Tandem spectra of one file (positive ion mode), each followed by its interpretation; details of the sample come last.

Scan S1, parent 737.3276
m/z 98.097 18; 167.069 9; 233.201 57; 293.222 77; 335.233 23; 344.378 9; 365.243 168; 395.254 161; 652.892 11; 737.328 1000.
Small ions: 98.097 C6H12N+. Tentative formulas, best first: C39H49N2O12+ (76% of fragment height). Retention 300 s.

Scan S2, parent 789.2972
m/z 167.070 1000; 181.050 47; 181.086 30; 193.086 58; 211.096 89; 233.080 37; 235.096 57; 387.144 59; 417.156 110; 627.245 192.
Ion C39H49O17+, likely [M+H]+ of C39H48O17; structure open. Likely class: Lignan glycosides. Confidence 0.74. Retention 303 s.
Annotated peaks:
- m/z 167.070 C9H11O3+
- m/z 181.050 C9H9O4+
- m/z 193.086 C11H13O3+
- m/z 211.096 C11H15O4+
- m/z 235.096 C13H15O4+
- m/z 387.144 C21H23O7+
- m/z 417.156 C22H25O8+
- m/z 627.245 C33H39O12+

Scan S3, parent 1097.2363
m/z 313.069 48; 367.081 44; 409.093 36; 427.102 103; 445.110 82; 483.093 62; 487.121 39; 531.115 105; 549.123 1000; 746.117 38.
Composition C50H49O28+; not identified further. This ion alone may not settle the call. Some main peaks are unassigned, so the spectrum may be mixed. Retention 294 s.

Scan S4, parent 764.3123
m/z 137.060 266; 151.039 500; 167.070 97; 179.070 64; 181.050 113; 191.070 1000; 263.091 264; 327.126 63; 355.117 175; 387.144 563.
Tentatively COc1cc(C2OC(c3cc(OC)c(OC(CO)C(O)c4ccc(OC5OC(CO)C(O)C(O)C5O)c(OC)c4)c(OC)c3)C3COCC23)ccc1O or a related isomer (C37H46O16, [M+NH4]+). Likely class: Lignan glycosides. Confidence 0.52. Retention 303 s.
Annotated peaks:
- m/z 137.060 C8H9O2+
- m/z 151.039 C8H7O3+
- m/z 167.070 C9H11O3+
- m/z 179.070 C10H11O3+
- m/z 181.050 C9H9O4+
- m/z 191.070 C11H11O3+
- m/z 263.091 C14H15O5+
- m/z 355.117 C20H19O6+
- m/z 387.144 C21H23O7+

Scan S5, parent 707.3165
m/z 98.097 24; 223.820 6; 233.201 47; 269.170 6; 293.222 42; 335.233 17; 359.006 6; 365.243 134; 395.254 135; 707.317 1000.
Small ions: 98.097 C6H12N+. Tentative formulas, best first: C38H47N2O11+ (91% of fragment height). Retention 307 s.

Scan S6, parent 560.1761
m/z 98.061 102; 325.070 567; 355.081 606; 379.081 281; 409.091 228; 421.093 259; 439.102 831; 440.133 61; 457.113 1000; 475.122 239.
Small ions: 98.061 C5H8NO+. Tentative formulas, best first: C25H31NNaO12+ (90% of fragment height). Retention 309 s.

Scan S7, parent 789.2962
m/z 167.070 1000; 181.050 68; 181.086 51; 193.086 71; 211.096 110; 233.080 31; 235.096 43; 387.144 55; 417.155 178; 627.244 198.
Ion C39H49O17+, likely [M+H]+ of C39H48O17; structure open. Confidence 0.74. Retention 300 s.
Annotated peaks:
- m/z 167.070 C9H11O3+
- m/z 181.050 C9H9O4+
- m/z 181.086 C10H13O3+
- m/z 193.086 C11H13O3+
- m/z 211.096 C11H15O4+
- m/z 235.096 C13H15O4+
- m/z 387.144 C21H23O7+
- m/z 417.155 C22H25O8+
- m/z 627.244 C33H39O12+

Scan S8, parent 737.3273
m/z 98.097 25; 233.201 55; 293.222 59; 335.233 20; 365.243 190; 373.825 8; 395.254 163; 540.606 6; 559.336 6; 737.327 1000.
Small ions: 98.097 C6H12N+. Tentative formulas, best first: C39H49N2O12+ (76% of fragment height). Retention 302 s.

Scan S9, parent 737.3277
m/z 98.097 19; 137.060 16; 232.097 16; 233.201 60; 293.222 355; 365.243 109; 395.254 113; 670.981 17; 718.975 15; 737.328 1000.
Small ions: 98.097 C6H12N+. Tentative formulas, best first: C39H49N2O12+ (77% of fragment height). Retention 308 s.

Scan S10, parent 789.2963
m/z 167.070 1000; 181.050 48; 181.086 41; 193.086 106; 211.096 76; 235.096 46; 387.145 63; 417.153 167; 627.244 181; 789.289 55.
Ion C39H49O17+, likely [M+H]+ of C39H48O17; structure open. Confidence 0.74. Retention 301 s.
Annotated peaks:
- m/z 167.070 C9H11O3+
- m/z 181.050 C9H9O4+
- m/z 181.086 C10H13O3+
- m/z 193.086 C11H13O3+
- m/z 211.096 C11H15O4+
- m/z 235.096 C13H15O4+
- m/z 387.145 C21H23O7+
- m/z 417.153 C22H25O8+
- m/z 627.244 C33H39O12+
- m/z 789.289 C39H49O17+ (precursor)

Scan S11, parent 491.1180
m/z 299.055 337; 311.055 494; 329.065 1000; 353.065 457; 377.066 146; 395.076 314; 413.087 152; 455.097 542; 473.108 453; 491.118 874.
Tentatively CC(=O)OCC1OC(c2c(O)cc(O)c3c(=O)cc(-c4ccc(O)c(O)c4)oc23)C(O)C(O)C1O or a related isomer (C23H22O12, [M+H]+). Likely class: Flavonoids. Confidence 0.52. Retention 289 s.
Annotated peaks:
- m/z 299.055 C16H11O6+
- m/z 311.055 C17H11O6+
- m/z 329.065 C17H13O7+
- m/z 353.065 C19H13O7+
- m/z 377.066 C21H13O7+
- m/z 395.076 C21H15O8+
- m/z 413.087 C21H17O9+
- m/z 455.097 C23H19O10+
- m/z 473.108 C23H21O11+
- m/z 491.118 C23H23O12+ (precursor)

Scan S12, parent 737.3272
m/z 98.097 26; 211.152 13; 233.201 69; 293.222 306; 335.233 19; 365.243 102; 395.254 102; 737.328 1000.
Small ions: 98.097 C6H12N+. Tentative formulas, best first: C39H49N2O12+ (94% of fragment height). Retention 307 s.

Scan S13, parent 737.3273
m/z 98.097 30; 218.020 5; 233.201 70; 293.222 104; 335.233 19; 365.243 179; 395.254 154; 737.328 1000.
Small ions: 98.097 C6H12N+. Tentative formulas, best first: C39H49N2O12+ (100% of fragment height). Retention 309 s.

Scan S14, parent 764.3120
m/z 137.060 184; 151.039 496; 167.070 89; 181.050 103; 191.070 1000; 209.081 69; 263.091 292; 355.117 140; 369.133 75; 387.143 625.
Tentatively COc1cc(C2OC(c3cc(OC)c(OC(CO)C(O)c4ccc(OC5OC(CO)C(O)C(O)C5O)c(OC)c4)c(OC)c3)C3COCC23)ccc1O or a related isomer (C37H46O16, [M+NH4]+). Confidence 0.52. Retention 310 s.
Annotated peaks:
- m/z 137.060 C8H9O2+
- m/z 151.039 C8H7O3+
- m/z 167.070 C9H11O3+
- m/z 181.050 C9H9O4+
- m/z 191.070 C11H11O3+
- m/z 209.081 C11H13O4+
- m/z 263.091 C14H15O5+
- m/z 355.117 C20H19O6+
- m/z 369.133 C21H21O6+
- m/z 387.143 C21H23O7+

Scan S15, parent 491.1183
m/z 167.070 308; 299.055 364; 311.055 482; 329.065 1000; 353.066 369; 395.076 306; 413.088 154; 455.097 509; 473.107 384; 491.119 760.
Tentatively CC(=O)OCC1OC(c2c(O)cc(O)c3c(=O)cc(-c4ccc(O)c(O)c4)oc23)C(O)C(O)C1O or a related isomer (C23H22O12, [M+H]+). Confidence 0.52. Retention 292 s.
Annotated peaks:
- m/z 167.070 C9H11O3+
- m/z 299.055 C16H11O6+
- m/z 311.055 C17H11O6+
- m/z 329.065 C17H13O7+
- m/z 353.066 C19H13O7+
- m/z 395.076 C21H15O8+
- m/z 413.088 C21H17O9+
- m/z 455.097 C23H19O10+
- m/z 473.107 C23H21O11+
- m/z 491.119 C23H23O12+ (precursor)

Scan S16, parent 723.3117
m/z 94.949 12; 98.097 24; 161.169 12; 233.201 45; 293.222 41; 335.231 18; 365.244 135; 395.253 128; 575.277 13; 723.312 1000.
Small ions: 98.097 C6H12N+. Tentative formulas, best first: C38H47N2O12+ (88% of fragment height). Retention 296 s.

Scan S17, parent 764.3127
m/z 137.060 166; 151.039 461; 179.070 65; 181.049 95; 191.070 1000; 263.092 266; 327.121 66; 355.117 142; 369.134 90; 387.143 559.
Tentatively COc1cc(C2OC(c3cc(OC)c(OC(CO)C(O)c4ccc(OC5OC(CO)C(O)C(O)C5O)c(OC)c4)c(OC)c3)C3COCC23)ccc1O or a related isomer (C37H46O16, [M+NH4]+). Confidence 0.52. Retention 302 s.
Annotated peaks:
- m/z 137.060 C8H9O2+
- m/z 151.039 C8H7O3+
- m/z 179.070 C10H11O3+
- m/z 181.049 C9H9O4+
- m/z 191.070 C11H11O3+
- m/z 263.092 C14H15O5+
- m/z 327.121 C19H19O5+
- m/z 355.117 C20H19O6+
- m/z 369.134 C21H21O6+
- m/z 387.143 C21H23O7+

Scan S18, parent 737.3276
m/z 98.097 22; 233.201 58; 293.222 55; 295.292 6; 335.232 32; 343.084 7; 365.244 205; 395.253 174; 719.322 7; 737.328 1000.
Small ions: 98.097 C6H12N+. Tentative formulas, best first: C39H49N2O12+ (88% of fragment height). Retention 301 s.

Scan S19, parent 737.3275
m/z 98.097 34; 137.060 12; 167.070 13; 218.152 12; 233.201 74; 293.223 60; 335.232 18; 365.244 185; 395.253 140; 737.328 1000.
Small ions: 98.097 C6H12N+. Tentative formulas, best first: C39H49N2O12+ (79% of fragment height). Retention 305 s.

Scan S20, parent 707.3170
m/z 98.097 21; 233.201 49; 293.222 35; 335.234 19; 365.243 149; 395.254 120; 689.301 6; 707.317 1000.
Small ions: 98.097 C6H12N+. Tentative formulas, best first: C38H47N2O11+ (95% of fragment height). Retention 308 s.

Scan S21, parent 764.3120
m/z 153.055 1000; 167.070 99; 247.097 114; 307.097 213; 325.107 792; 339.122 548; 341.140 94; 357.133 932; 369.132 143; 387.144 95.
Tentatively COc1cc(C(O)C(CO)Oc2c(OC)cc(C3Oc4c(OC)cc(C=CCO)cc4C3COC3OC(CO)C(O)C(O)C3O)cc2OC)ccc1O or a related isomer (C37H46O16, [M+NH4]+). Confidence 0.50. Retention 285 s.
Possible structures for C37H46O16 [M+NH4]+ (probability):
- COc1cc(C(O)C(CO)Oc2c(OC)cc(C3Oc4c(OC)cc(C=CCO)cc4C3COC3OC(CO)C(O)C(O)C3O)cc2OC)ccc1O: 13%
- COc1cc(C(O)C(CO)Oc2c(OC)cc(C3Oc4c(OC)cc(C=CCO)cc4C3CO)cc2OC)ccc1OC1OC(CO)C(O)C(O)C1O (in silico): 3%
- none of these: 84%
Annotated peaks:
- m/z 153.055 C8H9O3+
- m/z 167.070 C9H11O3+
- m/z 247.097 C14H15O4+
- m/z 307.097 C19H15O4+
- m/z 325.107 C19H17O5+
- m/z 339.122 C20H19O5+
- m/z 341.140 C20H21O5+
- m/z 357.133 C20H21O6+
- m/z 369.132 C21H21O6+
- m/z 387.144 C21H23O7+

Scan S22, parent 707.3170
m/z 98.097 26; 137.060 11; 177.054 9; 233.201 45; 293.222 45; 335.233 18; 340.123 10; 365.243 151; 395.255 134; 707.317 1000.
Small ions: 98.097 C6H12N+. Tentative formulas, best first: C38H47N2O11+ (88% of fragment height). Retention 309 s.

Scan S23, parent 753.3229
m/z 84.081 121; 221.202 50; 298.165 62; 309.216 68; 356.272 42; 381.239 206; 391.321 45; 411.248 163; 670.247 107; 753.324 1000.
Small ions: 84.081 C5H10N+. Tentative formulas, best first: C39H49N2O13+ (87% of fragment height). Retention 293 s.

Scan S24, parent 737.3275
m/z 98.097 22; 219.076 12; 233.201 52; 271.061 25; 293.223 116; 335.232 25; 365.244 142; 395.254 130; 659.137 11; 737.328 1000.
Small ions: 98.097 C6H12N+. Tentative formulas, best first: C39H49N2O12+ (86% of fragment height). Retention 298 s.

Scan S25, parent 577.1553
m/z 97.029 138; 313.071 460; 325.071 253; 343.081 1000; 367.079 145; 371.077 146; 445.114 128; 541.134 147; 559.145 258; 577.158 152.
Ion C27H29O14+, likely [M+H]+ of C27H28O14; structure open. Confidence 0.72. Retention 292 s.
Annotated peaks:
- m/z 97.029 C5H5O2+
- m/z 313.071 C17H13O6+
- m/z 325.071 C18H13O6+
- m/z 343.081 C18H15O7+
- m/z 371.077 C19H15O8+
- m/z 445.114 C22H21O10+
- m/z 541.134 C27H25O12+
- m/z 559.145 C27H27O13+
- m/z 577.158 C27H29O14+ (precursor)

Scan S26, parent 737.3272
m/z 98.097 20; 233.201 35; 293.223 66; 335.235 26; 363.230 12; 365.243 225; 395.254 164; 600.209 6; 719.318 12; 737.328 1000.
Small ions: 98.097 C6H12N+. Tentative formulas, best first: C37H50N2NaO12+ (100% of fragment height). Retention 297 s.

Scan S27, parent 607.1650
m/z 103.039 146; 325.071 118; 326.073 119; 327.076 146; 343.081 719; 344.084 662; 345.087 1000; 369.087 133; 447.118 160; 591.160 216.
Composition C28H31O15+; not identified further. A better scan would help confirm this. Retention 288 s.

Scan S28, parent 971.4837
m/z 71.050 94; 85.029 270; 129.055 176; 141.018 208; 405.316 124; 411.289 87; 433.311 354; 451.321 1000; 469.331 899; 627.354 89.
Tentatively CC1OC(OC2C(OC3C(OC4CCC5(C)C(CCC6(C)C5CC=C5C7CC(C)(C(=O)O)CC(=O)C7(C)CCC56C)C4(C)CO)OC(C(=O)O)C(O)C3O)OC(CO)C(O)C2O)C(O)C(O)C1O or a related isomer (C48H74O20, [M+H]+). Confidence 0.50. Retention 309 s.
Annotated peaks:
- m/z 71.050 C4H7O+
- m/z 85.029 C4H5O2+
- m/z 129.055 C6H9O3+
- m/z 141.018 C6H5O4+
- m/z 405.316 C29H41O+
- m/z 411.289 C27H39O3+
- m/z 433.311 C30H41O2+
- m/z 451.321 C30H43O3+
- m/z 469.331 C30H45O4+
- m/z 627.354 C36H51O9+

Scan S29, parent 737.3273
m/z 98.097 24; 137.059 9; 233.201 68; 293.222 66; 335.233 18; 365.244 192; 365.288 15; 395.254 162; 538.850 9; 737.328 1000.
Small ions: 98.097 C6H12N+. Tentative formulas, best first: C39H49N2O12+ (78% of fragment height). Retention 303 s.

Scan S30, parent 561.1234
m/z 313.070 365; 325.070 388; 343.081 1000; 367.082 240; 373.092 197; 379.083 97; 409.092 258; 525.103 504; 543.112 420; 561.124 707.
Tentative composition C26H25O14+. Likely class: Flavonoids. Confidence 0.90. Retention 298 s.
Annotated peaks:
- m/z 313.070 C17H13O6+
- m/z 325.070 C18H13O6+
- m/z 343.081 C18H15O7+
- m/z 367.082 C20H15O7+
- m/z 373.092 C19H17O8+
- m/z 409.092 C22H17O8+
- m/z 525.103 C26H21O12+
- m/z 543.112 C26H23O13+
- m/z 561.124 C26H25O14+ (precursor)

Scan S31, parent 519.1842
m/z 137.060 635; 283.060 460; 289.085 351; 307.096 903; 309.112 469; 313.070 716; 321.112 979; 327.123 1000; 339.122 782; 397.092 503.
Mass differences fit C6H12O6 to 339.122. Retention 291 s.

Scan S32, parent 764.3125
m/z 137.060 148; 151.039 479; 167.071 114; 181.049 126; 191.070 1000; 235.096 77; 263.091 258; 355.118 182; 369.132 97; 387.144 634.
Tentatively COc1cc(C2OC(c3cc(OC)c(OC(CO)C(O)c4ccc(OC5OC(CO)C(O)C(O)C5O)c(OC)c4)c(OC)c3)C3COCC23)ccc1O or a related isomer (C37H46O16, [M+NH4]+). Confidence 0.52. Retention 300 s.
Annotated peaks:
- m/z 137.060 C8H9O2+
- m/z 151.039 C8H7O3+
- m/z 167.071 C9H11O3+
- m/z 181.049 C9H9O4+
- m/z 191.070 C11H11O3+
- m/z 235.096 C13H15O4+
- m/z 263.091 C14H15O5+
- m/z 355.118 C20H19O6+
- m/z 369.132 C21H21O6+
- m/z 387.144 C21H23O7+

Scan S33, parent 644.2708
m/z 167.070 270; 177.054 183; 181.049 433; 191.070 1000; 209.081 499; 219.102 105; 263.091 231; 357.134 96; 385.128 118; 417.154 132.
Ion C33H42NO12+, likely [M+NH4]+ of C33H38O12; structure open. Confidence 0.74. Retention 299 s.
Annotated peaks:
- m/z 167.070 C9H11O3+
- m/z 177.054 C10H9O3+
- m/z 181.049 C9H9O4+
- m/z 191.070 C11H11O3+
- m/z 209.081 C11H13O4+
- m/z 219.102 C13H15O3+
- m/z 263.091 C14H15O5+
- m/z 357.134 C20H21O6+
- m/z 385.128 C21H21O7+
- m/z 417.154 C22H25O8+

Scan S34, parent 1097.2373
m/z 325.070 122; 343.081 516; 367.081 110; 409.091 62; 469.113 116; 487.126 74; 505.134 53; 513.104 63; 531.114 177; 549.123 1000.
Composition C50H49O28+; not identified further. This ion alone may not settle the call. Some main peaks are unassigned, so the spectrum may be mixed. Retention 289 s.

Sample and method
Organism or sample type: Cytisus scoparius
Instrument: Orbitrap Fusion
Study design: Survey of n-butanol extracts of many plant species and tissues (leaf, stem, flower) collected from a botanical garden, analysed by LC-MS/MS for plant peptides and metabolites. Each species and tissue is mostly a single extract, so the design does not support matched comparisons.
Setting: botanical garden, adult live plants
Study: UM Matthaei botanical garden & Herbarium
